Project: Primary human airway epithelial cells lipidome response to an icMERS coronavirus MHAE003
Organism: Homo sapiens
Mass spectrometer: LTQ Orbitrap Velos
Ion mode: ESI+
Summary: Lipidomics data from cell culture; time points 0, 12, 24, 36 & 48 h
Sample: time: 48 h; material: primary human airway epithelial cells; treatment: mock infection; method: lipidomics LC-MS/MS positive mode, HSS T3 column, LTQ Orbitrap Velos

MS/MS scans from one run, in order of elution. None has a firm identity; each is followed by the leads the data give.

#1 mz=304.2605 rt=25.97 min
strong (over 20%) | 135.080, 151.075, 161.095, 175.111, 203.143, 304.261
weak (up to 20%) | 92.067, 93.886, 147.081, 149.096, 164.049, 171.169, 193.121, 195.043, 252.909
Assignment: Ion formula C18H35NNaO+; adduct and structure open. This ion alone may not settle the call.

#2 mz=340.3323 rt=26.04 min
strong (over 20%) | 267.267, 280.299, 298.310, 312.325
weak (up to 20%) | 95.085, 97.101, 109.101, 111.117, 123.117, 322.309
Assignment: By mass alone: 123.117 C9H15+, 109.101 C8H13+, 95.085 C7H11+. Candidate ion formulas, none certain: C20H42N3O+ (89% of fragment height). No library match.

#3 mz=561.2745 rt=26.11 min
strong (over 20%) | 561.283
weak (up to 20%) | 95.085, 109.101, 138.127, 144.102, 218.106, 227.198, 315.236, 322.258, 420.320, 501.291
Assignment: By mass alone: 138.127 C9H16N+, 109.101 C8H13+, 95.085 C7H11+. No formula scored well. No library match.

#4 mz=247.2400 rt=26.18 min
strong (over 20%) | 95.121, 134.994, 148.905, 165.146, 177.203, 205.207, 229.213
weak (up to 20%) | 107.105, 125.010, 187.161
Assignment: Ion formula C18H31+; adduct and structure open. This scan alone may not settle the call. Some main peaks are unassigned, so the spectrum may be mixed.

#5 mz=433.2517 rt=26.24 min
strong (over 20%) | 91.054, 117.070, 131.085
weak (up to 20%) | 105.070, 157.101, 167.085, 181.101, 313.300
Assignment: By mass alone: 157.101 C12H13+, 131.085 C10H11+, 117.070 C9H9+, 91.054 C7H7+. Candidate ion formulas, none certain: C20H37N2O8+ (80% of fragment height). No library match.

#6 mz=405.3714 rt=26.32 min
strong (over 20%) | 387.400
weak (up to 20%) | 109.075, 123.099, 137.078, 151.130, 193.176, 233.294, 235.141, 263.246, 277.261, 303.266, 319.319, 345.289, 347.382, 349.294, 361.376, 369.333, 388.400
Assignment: Best ion formula, uncertain: C27H49O2+. This scan alone may not settle the call. Some main peaks are unassigned, so the spectrum may be mixed.

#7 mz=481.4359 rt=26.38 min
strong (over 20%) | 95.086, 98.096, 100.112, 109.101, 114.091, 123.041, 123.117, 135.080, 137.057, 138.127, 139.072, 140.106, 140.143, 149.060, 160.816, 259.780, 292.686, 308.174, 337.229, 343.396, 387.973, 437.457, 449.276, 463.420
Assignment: By mass alone: 140.143 C9H18N+, 138.127 C9H16N+, 123.117 C9H15+, 109.101 C8H13+, 100.112 C6H14N+, 98.096 C6H12N+, 95.086 C7H11+. Candidate ion formulas, none certain: C29H57N2O3+ (56% of fragment height). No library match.

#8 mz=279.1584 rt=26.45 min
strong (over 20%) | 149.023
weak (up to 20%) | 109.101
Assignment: [M+H]+ of C16H22O4; a weak lead is Dibutyl phthalate, CCCCOC(=O)c1ccccc1C(=O)OCCCC or something close to it. Likely class: Benzene and substituted derivatives. Estimated probability 0.50.
Peaks: 109.101 C8H13+; 149.023 C8H5O3+
Possible structures for C16H22O4 [M+H]+ (probability): 50% Dibutyl phthalate, CCCCOC(=O)c1ccccc1C(=O)OCCCC; 7% Diisobutyl phthalate, CC(C)COC(=O)c1ccccc1C(=O)OCC(C)C; 5% MEHP, CCCCC(CC)COC(=O)c1ccccc1C(=O)O; 38% not listed

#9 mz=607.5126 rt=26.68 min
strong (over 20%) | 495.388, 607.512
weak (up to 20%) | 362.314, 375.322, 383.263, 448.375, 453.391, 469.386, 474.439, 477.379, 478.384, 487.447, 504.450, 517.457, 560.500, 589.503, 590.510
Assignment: Likely inorganic or metal-containing ion. This scan alone may not settle the call. Estimated probability 0.72.

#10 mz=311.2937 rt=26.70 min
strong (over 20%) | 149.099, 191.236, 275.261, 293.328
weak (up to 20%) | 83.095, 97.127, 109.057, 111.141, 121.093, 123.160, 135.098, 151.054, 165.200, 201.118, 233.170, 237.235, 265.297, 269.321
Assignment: Best ion formula, uncertain: C20H39O2+. Some main peaks are unassigned, so the spectrum may be mixed.

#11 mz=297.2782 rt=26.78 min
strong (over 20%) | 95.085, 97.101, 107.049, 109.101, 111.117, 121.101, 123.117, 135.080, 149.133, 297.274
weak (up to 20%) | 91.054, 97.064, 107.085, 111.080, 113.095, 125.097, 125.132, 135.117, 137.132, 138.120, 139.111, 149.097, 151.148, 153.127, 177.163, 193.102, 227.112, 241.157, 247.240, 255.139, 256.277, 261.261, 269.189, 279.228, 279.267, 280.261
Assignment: Ion C19H37O2+, likely [M+H]+ of C19H36O2; structure open. Estimated probability 0.83.
Peaks: 91.054 C7H7+; 95.085 C7H11+; 97.064 C6H9O+; 97.101 C7H13+; 107.085 C8H11+; 109.101 C8H13+; 111.080 C7H11O+; 111.117 C8H15+; 113.095 C7H13O+; 121.101 C9H13+; 123.117 C9H15+; 125.097 C8H13O+; 125.132 C9H17+; 135.117 C10H15+; 137.132 C10H17+; 139.111 C9H15O+; 149.133 C11H17+; 151.148 C11H19+; 153.127 C10H17O+; 279.267 C19H35O+ (H2O lost)

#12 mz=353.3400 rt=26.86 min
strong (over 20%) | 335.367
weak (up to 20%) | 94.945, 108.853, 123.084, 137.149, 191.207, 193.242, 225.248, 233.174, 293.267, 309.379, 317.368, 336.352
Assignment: Ion formula C23H45O2+; adduct and structure open. This scan alone may not settle the call. Some main peaks are unassigned, so the spectrum may be mixed.

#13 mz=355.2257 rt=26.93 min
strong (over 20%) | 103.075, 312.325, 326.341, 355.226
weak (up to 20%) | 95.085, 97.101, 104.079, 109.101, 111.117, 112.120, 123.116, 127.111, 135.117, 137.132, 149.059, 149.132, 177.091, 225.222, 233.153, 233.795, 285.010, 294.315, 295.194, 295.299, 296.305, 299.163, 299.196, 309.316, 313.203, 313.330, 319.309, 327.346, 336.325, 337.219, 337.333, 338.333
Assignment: Ion C23H31O3+, likely [M+H]+ of C23H30O3; structure open.

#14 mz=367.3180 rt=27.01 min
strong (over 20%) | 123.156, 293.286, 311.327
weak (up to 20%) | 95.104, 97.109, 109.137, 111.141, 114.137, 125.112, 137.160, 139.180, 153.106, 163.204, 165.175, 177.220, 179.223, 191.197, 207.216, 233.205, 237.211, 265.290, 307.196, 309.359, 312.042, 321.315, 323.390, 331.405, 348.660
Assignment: Best ion formula, uncertain: C23H43O3+. Some main peaks are unassigned, so the spectrum may be mixed.

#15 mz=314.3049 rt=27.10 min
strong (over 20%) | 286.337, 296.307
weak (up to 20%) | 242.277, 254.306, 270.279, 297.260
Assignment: Best ion formula, uncertain: C19H40NO2+. Some main peaks are unassigned, so the spectrum may be mixed.
